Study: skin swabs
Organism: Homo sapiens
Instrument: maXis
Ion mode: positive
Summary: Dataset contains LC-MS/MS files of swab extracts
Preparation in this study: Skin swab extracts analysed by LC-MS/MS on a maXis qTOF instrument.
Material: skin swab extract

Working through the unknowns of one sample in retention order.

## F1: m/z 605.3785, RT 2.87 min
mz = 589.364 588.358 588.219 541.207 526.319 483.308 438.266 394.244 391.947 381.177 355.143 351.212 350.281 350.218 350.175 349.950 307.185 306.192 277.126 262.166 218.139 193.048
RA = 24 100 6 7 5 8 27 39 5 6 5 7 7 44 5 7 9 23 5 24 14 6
label = - [C26H54NO13+ (NH3 lost)] - - [C24H48NO11+ (C2H9NO2 lost)] - - - - - - - - - - - [C13H27N2O6+] [C14H28NO6+] [C12H21O7+] [C12H24NO5+] [C10H20NO4+] [C10H9O4+]
Assignment: Best ion formula, uncertain: C26H57N2O13+. Another ion of the same compound would help confirm this.

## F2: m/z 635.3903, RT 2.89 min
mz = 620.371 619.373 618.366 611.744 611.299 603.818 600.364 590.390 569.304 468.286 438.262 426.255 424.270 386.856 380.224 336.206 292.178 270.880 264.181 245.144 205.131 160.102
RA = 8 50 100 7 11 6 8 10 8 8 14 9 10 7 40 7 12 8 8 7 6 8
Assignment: Best ion formula, uncertain: C28H59O15+. A better scan would help confirm this.

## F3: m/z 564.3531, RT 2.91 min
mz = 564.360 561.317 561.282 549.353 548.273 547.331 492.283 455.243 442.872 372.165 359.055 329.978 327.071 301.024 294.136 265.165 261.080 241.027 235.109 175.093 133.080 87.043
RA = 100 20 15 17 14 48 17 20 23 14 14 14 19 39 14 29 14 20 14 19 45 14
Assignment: Best ion formula, uncertain: C24H54NO13+. A better scan would help confirm this.
